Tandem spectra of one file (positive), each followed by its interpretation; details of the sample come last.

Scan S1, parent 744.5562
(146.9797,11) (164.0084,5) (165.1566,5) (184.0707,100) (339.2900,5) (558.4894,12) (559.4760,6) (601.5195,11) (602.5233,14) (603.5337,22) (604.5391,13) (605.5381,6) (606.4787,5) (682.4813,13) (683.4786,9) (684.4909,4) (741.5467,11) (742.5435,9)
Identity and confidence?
Best ion formula, uncertain: C41H79NO8P+. Elutes at 9.3 min.

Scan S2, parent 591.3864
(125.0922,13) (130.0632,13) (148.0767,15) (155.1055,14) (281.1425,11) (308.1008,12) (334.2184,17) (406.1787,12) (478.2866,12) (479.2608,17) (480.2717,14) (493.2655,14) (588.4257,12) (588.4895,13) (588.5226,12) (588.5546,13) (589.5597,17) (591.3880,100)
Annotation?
Best ion formula, uncertain: C34H55O8+. A better scan would help confirm this. Elutes at 9.6 min.

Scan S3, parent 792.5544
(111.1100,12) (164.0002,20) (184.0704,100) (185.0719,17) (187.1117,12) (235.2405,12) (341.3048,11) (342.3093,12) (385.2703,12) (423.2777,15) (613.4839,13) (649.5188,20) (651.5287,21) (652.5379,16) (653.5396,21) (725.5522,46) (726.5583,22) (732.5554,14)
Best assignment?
Best ion formula, uncertain: C45H79NO8P+. Elutes at 9.7 min.

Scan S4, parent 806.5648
(146.9784,17) (184.0707,100) (283.9990,11) (289.1755,5) (292.0016,5)(C12H7NO6P+) (603.5350,10)(C39H71O4+) (621.4851,6) (622.4882,5)(C37H69NO4P+ (loss of C9H12O4)) (623.5104,12) (624.5109,9) (626.5132,5) (662.6091,5) (745.4973,8) (747.4937,11)(C43H72O8P+ (loss of C3H9N)) (749.5110,5)(C43H74O8P+ (loss of C3H7N)) (803.5988,6) (804.5582,6) (806.5670,18)(precursor)
Identity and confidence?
Best ion formula, uncertain: C46H81NO8P+. Likely class: Glycerophospholipids. Elutes at 9.9 min.

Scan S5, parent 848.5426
(184.0707,100) (184.0987,12) (185.0750,29) (193.1363,13) (239.2363,11)(C16H31O+) (283.9999,17) (343.2995,10)(C24H39O+) (353.0171,11) (597.4853,16) (598.4968,19) (607.5167,12) (661.6184,12) (662.6227,12) (721.4717,20) (780.5480,41) (781.5540,22) (782.5605,31) (792.7967,11)
What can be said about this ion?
Best ion formula, uncertain: C45H80NNaO10P+. Another ion of the same compound would help confirm this. Elutes at 9.9 min.

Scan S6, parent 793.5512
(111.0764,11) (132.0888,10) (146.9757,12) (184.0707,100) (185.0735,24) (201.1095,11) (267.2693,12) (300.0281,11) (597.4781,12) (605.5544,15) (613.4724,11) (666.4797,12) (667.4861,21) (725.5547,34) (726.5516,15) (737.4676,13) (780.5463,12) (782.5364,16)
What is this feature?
Best ion formula, uncertain: C44H78N2O8P+. A better scan would help confirm this. Elutes at 10.0 min.

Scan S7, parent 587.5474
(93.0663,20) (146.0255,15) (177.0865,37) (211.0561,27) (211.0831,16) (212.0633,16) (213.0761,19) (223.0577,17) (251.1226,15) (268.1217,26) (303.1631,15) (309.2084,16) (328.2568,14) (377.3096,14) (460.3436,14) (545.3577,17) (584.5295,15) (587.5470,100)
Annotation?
The ion is C36H72N2NaO2+. Another ion of the same compound would help confirm this. Elutes at 10.2 min.

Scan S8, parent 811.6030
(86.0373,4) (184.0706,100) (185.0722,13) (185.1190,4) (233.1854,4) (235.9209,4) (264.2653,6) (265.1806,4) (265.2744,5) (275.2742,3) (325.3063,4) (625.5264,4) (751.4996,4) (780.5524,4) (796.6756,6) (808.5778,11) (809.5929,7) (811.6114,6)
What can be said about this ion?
Best ion formula, uncertain: C46H85NO8P+. What was isolated is the M+1 isotope of that ion. Elutes at 10.2 min.

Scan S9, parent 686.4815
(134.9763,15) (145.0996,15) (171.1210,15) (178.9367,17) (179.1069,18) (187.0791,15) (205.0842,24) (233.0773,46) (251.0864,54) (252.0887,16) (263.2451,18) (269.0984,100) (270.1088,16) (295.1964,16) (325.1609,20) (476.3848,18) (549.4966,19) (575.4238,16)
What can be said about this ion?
Best ion formula, uncertain: C37H68NO10+. Another ion of the same compound would help confirm this. Elutes at 10.2 min.

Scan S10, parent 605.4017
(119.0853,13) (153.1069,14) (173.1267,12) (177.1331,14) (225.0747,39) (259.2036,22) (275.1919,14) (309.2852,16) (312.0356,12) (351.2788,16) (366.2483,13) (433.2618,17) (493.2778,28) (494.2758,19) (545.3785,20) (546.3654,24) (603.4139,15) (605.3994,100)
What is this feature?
Best ion formula, uncertain: C33H58NaO8+. A better scan would help confirm this. Much of the strong signal is not assigned to this ion. Elutes at 10.3 min.

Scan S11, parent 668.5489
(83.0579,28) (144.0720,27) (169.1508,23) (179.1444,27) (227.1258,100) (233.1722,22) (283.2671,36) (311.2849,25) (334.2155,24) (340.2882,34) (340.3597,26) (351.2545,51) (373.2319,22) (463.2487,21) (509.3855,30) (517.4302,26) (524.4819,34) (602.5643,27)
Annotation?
Best ion formula, uncertain: C39H74NO7+. A better scan would help confirm this. Elutes at 10.3 min.

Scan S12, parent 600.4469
(147.1134,9) (151.0751,14)(C9H11O2+) (161.0547,17) (162.0624,11) (179.0682,35)(C10H11O3+) (189.0528,23)(C11H9O3+) (197.0759,9) (202.8758,9) (207.0642,39)(C11H11O4+) (209.0727,9) (225.0732,100)(C11H13O5+) (226.0773,26) (227.0818,9) (243.0873,13)(C11H15O6+) (263.1251,10)(C15H19O4+) (281.1373,9)(C15H21O5+) (299.1487,13)(C15H23O6+) (488.2893,15)
Annotation?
C33H62NO8+; most likely C33H58O8 as [M+NH4]+. No structure assigned. A better scan would help confirm this. Elutes at 10.3 min.

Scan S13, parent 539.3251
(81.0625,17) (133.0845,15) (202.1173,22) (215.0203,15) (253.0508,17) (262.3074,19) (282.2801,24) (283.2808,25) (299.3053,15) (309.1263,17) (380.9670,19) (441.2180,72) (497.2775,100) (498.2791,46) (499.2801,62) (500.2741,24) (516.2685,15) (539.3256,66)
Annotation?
Best ion formula, uncertain: C31H49NaO4P+. Another ion of the same compound would help confirm this. Much of the strong signal is not assigned to this ion. Elutes at 10.4 min.

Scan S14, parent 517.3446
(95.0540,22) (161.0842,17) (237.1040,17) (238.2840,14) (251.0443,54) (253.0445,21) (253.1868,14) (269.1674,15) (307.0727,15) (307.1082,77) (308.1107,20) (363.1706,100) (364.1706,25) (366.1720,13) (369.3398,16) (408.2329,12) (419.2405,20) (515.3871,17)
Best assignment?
The ion is C31H50O4P+. A better scan would help confirm this. Elutes at 10.4 min.

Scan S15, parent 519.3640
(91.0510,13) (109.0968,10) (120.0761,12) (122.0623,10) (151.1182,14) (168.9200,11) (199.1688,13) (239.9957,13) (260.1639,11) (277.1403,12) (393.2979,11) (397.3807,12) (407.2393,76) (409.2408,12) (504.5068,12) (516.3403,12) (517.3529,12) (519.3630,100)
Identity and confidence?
Best ion formula, uncertain: C29H52NaO6+. A better scan would help confirm this. Elutes at 10.4 min.

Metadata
Species named by the depositors: Homo sapiens
Instrument: maXis
Preparation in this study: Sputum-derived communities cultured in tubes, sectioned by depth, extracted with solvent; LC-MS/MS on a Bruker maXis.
Treatment: tobramycin
Material: sputum culture section
Study: 3D WinCF Tubes
